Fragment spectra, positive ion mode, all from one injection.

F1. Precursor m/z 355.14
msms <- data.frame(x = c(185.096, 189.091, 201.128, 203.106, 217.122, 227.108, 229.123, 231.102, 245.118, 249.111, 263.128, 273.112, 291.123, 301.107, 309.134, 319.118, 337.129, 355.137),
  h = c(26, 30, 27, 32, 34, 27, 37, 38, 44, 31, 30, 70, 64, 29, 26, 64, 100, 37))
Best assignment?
Not annotated. Retention 4.4 min.

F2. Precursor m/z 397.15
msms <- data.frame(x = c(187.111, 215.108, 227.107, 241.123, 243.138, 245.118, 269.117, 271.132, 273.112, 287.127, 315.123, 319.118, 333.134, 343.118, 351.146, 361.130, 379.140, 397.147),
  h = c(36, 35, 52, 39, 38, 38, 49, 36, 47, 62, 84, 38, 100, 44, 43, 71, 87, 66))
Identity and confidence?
Not annotated. Retention 4.4 min.

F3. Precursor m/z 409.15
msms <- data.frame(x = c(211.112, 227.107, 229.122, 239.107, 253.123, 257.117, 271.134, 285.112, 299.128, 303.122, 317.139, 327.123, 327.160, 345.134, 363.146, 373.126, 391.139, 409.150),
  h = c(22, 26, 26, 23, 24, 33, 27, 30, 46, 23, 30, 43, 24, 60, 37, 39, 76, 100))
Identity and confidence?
Not annotated. Retention 4.4 min.

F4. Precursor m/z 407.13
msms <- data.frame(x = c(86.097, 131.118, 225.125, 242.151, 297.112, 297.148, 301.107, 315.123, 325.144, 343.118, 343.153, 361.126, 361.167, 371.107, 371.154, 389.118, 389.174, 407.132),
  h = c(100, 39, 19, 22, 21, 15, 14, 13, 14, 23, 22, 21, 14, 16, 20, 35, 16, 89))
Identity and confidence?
Fragments with one fitting formula: 131.118 C6H15N2O+, 86.097 C5H12N+. Possible markers: 86.097 (leucine or isoleucine immonium). Retention 4.4 min.

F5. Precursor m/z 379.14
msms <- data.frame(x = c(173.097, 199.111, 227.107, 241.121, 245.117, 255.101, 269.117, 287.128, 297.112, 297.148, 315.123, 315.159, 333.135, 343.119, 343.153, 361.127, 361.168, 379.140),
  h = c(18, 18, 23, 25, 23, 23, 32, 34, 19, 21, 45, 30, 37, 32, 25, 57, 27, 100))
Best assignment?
Unknown. Retention 4.4 min.

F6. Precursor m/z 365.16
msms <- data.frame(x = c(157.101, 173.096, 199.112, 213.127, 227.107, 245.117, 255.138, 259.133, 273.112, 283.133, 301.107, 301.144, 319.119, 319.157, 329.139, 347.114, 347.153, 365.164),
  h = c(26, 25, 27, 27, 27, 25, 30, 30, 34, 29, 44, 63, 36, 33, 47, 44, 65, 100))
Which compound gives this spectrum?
Fragments with one fitting formula: 157.101 C12H13+. Retention 4.4 min.

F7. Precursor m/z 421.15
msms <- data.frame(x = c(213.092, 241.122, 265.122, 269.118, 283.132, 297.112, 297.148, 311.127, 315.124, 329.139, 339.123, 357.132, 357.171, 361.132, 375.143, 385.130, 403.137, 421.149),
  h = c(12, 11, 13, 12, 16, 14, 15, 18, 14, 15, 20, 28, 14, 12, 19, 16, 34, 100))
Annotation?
No annotation. Retention 4.5 min.

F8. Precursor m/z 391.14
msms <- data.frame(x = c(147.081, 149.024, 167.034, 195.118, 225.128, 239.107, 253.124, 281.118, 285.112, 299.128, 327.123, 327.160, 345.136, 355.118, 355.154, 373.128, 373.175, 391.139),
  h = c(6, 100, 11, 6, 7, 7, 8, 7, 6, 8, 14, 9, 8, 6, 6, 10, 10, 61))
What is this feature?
Unknown. Retention 4.5 min.

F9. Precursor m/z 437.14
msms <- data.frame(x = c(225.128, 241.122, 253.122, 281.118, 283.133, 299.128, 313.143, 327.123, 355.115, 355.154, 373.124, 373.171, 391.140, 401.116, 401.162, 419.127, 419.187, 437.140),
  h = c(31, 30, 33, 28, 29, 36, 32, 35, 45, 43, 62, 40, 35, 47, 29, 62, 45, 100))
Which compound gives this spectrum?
Reads as metal adduct ion. Retention 4.5 min.

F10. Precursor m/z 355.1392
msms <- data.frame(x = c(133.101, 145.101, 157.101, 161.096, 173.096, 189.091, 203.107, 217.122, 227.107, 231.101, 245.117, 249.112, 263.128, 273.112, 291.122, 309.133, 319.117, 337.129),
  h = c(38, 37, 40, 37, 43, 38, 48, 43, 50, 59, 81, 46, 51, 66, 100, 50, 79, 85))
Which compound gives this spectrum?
Fragments with one fitting formula: 157.101 C12H13+, 133.101 C10H13+. Retention 4.5 min.

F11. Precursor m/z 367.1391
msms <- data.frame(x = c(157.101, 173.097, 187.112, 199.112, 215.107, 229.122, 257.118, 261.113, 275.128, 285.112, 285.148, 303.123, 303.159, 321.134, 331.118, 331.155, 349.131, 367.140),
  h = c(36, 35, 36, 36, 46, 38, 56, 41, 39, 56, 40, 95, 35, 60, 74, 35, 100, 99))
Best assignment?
Fragments with one fitting formula: 157.101 C12H13+. Retention 4.5 min.

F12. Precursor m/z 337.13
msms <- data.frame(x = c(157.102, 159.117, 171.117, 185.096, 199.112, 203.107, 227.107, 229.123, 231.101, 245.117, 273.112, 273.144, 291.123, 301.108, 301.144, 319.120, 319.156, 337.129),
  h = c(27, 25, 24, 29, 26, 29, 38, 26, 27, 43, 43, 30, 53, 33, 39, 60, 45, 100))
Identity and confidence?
Fragments with one fitting formula: 171.117 C13H15+, 159.117 C12H15+. Retention 4.5 min.

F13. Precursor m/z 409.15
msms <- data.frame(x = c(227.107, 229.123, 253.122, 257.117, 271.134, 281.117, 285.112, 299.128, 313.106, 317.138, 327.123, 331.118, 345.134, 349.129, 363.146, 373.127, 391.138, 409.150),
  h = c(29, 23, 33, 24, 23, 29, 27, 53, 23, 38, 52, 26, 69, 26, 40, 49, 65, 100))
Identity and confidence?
Unknown. Retention 4.5 min.

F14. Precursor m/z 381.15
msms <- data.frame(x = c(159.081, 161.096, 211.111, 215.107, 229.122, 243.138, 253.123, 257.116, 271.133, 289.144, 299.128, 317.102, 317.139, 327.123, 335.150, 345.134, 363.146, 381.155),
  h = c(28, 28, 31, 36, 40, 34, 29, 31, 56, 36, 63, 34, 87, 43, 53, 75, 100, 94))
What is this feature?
Likely calcium adduct ion: CaC14H31NO6S+. Retention 4.5 min.

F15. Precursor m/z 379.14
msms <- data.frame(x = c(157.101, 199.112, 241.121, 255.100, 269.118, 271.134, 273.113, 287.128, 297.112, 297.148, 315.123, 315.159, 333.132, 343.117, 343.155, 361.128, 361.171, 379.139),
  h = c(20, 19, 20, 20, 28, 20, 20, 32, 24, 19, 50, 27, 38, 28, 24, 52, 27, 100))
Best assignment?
Fragments with one fitting formula: 157.101 C12H13+. Retention 4.5 min.

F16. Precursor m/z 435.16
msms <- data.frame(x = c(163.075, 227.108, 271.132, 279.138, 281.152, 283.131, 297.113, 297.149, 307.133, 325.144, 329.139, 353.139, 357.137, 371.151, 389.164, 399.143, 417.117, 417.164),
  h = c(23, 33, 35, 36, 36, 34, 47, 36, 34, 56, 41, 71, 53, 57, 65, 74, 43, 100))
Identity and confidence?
Unassigned. Retention 4.6 min.

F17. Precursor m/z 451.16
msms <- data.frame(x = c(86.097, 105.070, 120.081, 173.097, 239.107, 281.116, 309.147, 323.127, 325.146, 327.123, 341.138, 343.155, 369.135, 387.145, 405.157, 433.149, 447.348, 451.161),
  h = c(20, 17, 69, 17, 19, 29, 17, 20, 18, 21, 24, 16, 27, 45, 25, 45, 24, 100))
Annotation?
Fragments with one fitting formula: 120.081 C8H10N+, 105.070 C8H9+, 86.097 C5H12N+. Possible markers: 120.081 (phenylalanine immonium), 86.097 (leucine or isoleucine immonium). Retention 4.6 min.

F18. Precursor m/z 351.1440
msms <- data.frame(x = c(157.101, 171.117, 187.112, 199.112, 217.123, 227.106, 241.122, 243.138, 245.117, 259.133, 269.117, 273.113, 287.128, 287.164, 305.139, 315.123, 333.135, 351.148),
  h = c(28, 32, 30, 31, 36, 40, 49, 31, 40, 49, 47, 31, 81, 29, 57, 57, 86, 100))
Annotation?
Fragments with one fitting formula: 171.117 C13H15+, 157.101 C12H13+. Retention 4.6 min.

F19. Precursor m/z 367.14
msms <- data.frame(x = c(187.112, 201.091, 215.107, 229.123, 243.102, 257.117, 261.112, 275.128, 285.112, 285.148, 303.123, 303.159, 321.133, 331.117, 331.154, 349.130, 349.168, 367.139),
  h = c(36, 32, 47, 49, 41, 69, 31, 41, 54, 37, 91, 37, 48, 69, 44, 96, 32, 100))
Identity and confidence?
Unassigned. Retention 4.6 min.

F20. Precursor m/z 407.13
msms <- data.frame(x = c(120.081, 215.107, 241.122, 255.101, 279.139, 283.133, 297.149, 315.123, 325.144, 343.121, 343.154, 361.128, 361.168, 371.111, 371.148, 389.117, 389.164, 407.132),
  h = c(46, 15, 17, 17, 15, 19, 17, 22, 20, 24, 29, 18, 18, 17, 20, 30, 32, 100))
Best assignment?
Fragments with one fitting formula: 120.081 C8H10N+. Possible markers: 120.081 (phenylalanine immonium). Retention 4.6 min.

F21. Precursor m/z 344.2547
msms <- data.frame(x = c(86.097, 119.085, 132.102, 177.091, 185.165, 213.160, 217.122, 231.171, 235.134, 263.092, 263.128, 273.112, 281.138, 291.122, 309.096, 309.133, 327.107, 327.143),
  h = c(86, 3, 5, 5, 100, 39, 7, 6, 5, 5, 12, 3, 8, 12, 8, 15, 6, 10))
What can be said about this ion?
Fragments with one fitting formula: 86.097 C5H12N+. Possible markers: 86.097 (leucine or isoleucine immonium). Retention 4.6 min.

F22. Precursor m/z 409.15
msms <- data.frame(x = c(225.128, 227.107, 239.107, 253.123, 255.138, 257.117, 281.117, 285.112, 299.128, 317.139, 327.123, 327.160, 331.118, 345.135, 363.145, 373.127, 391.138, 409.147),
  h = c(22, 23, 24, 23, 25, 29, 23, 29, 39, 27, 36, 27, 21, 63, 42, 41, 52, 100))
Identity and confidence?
Unassigned. Retention 4.6 min.

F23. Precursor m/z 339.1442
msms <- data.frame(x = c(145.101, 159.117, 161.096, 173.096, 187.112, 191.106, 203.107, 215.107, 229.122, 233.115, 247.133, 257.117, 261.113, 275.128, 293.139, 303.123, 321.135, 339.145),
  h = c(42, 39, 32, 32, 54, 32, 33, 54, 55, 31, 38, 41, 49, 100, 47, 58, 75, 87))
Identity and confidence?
Fragments with one fitting formula: 159.117 C12H15+. Retention 4.6 min.

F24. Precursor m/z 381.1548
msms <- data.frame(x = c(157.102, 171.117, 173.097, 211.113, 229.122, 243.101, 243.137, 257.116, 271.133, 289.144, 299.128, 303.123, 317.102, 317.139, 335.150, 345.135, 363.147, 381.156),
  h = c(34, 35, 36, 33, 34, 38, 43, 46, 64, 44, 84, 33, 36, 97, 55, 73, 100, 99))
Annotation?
Fragments with one fitting formula: 171.117 C13H15+, 157.102 C12H13+. Retention 4.6 min.

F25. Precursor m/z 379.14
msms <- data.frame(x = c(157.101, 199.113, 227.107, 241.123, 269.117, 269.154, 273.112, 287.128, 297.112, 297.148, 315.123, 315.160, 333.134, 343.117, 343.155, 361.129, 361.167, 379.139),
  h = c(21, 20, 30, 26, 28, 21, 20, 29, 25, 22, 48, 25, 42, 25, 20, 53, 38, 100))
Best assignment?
Fragments with one fitting formula: 157.101 C12H13+. Retention 4.6 min.

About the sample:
Source given for the study: environmental samples
Instrument: Q Exactive
Preparation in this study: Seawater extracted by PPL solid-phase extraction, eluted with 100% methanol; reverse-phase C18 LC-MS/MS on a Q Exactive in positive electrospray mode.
Sample metadata: extract: PPL solid-phase extraction, methanol elution; latitude and longitude as deposited: 34.85 N, 121.60 W; material: seawater dissolved organic matter; method: C18 reverse phase, positive ESI, Q Exactive
Project: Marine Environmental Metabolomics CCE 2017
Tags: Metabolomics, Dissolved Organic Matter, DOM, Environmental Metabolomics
